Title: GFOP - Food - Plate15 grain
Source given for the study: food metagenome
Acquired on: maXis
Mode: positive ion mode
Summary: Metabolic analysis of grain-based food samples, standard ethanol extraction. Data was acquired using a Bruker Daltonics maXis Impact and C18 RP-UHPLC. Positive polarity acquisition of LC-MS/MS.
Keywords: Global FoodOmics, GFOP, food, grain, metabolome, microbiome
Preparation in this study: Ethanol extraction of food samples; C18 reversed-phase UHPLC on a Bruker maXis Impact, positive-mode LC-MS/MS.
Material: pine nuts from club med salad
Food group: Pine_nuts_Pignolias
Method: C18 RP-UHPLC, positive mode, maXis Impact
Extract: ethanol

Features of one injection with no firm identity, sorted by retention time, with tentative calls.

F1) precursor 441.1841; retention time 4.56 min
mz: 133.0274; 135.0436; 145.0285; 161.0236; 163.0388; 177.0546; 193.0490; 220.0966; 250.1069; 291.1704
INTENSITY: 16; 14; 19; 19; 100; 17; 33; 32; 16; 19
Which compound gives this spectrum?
Unassigned.

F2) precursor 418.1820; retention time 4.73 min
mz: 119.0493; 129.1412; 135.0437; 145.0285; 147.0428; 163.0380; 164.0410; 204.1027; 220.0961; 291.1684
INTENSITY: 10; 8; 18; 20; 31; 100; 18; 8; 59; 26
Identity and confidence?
Candidate ion formulas, none certain: C17H28N3O9+ (score 0.34, explains 83%).

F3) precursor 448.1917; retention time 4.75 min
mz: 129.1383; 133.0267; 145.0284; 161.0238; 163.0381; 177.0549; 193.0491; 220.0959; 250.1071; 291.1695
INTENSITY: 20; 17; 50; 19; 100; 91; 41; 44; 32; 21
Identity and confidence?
Low-mass fragments fit 129.1383 C7H17N2+. Candidate ion formulas, none certain: C18H30N3O10+ (score 0.21, explains 89%).

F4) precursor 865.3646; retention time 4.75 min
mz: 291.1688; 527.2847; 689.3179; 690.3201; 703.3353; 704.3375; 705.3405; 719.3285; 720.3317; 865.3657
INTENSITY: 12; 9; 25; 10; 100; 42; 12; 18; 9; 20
ion: C16H23N2O3+; -; -; -; -; -; -; -; -; precursor
Identity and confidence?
Ion formula probably C47H53N4O12+. Confidence 0.54.

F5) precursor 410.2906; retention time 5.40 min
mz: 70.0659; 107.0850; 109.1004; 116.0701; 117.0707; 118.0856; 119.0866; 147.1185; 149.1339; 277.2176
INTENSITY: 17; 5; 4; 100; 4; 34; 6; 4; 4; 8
ion: -; C8H11+; C8H13+; C5H10NO2+; -; C5H12NO2+; -; -; -; -
Identity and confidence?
Ion formula probably C23H40NO5+. Likely class: Carboxylic acids and derivatives. Confidence 0.86.

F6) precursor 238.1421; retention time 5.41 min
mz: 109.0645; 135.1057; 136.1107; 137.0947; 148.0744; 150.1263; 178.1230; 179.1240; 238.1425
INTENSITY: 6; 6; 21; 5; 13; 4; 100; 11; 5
ion: C7H9O+; -; C9H14N+; C9H13O+; C9H10NO+ loss of C4H10O2; -; C11H16NO+ loss of C2H4O2; -; precursor
Identity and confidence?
Likely formula C13H19NO3 ([M+H]+, ion C13H20NO3+). Confidence 0.86.

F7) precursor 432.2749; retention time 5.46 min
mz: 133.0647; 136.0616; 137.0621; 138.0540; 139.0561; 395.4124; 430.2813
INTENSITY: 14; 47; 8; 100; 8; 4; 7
ion: C9H9O+; -; -; C7H8NO2+; -; -; -
Identity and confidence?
Ion formula probably C23H39NNaO5+. This ion alone may not settle the call. Confidence 0.53.

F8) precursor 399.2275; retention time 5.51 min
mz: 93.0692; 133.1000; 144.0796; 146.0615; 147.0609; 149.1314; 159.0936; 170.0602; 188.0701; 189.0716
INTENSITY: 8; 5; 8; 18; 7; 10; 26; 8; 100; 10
ion: C7H9+; C10H13+; C10H10N+; -; -; C11H17+; -; C11H8NO+; C11H10NO2+; -
What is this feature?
Likely formula C23H30N2O4 ([M+H]+, ion C23H31N2O4+). Likely class: Carboxylic acids and derivatives. Confidence 0.79.
